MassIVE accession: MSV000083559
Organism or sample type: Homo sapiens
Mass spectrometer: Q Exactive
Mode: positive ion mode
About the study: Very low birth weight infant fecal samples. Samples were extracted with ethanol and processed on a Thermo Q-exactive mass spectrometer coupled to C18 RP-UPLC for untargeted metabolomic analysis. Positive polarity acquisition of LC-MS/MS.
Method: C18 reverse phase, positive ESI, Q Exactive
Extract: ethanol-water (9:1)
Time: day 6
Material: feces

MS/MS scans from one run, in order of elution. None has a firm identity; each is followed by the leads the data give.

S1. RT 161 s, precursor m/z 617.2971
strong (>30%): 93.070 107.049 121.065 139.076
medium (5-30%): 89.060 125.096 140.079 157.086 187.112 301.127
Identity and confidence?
Main product ions: 157.086 C8H13O3+, 139.076 C8H11O2+, 121.065 C8H9O+, 107.049 C7H7O+, 93.070 C7H9+, 89.060 C4H9O2+. Ion formula probably C33H45O11+. Estimated probability 0.79.

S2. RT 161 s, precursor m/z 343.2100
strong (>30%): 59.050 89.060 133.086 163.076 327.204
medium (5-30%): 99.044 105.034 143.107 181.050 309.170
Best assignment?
Ion formula C18H31O6+; adduct and structure open. This scan alone may not settle the call. Estimated probability 0.93.

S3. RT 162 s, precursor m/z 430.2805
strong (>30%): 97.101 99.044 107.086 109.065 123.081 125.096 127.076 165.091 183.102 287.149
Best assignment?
Main product ions: 165.091 C10H13O2+, 125.096 C8H13O+, 123.081 C8H11O+, 99.044 C5H7O2+. C22H40NO7+; most likely C22H36O7 as [M+NH4]+. No structure assigned. Estimated probability 0.89.

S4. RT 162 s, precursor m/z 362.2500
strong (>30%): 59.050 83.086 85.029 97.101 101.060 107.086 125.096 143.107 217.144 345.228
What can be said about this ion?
Fragments with one fitting formula: 107.086 C8H11+, 97.101 C7H13+, 85.029 C4H5O2+, 83.086 C6H11+, 59.050 C3H7O+. No confident formula. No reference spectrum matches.

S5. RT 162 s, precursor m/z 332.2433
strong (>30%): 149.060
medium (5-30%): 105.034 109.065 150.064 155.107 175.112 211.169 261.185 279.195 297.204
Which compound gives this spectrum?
Main product ions: 279.195 C17H27O3+, 261.185 C17H25O2+, 211.169 C13H23O2+, 155.107 C9H15O2+, 149.060 C9H9O2+, 109.065 C7H9O+. C17H34NO5+; most likely C17H30O5 as [M+NH4]+. No structure assigned. Estimated probability 0.79.

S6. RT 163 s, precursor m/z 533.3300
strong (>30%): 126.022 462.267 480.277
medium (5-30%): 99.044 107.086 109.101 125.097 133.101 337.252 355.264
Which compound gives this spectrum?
Fragments with one fitting formula: 133.101 C10H13+, 125.097 C8H13O+, 109.101 C8H13+, 107.086 C8H11+. No confident formula. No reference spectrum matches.

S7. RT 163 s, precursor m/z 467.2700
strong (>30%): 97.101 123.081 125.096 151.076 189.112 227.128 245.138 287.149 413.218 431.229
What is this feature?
Fragments with one fitting formula: 97.101 C7H13+. No confident formula. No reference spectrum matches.

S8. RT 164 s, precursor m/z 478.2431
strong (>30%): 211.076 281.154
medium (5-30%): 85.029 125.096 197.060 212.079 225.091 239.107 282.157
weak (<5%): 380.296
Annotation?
C25H36NO8+; most likely C25H32O8 as [M+NH4]+. No structure assigned. This scan alone may not settle the call. Estimated probability 0.71.
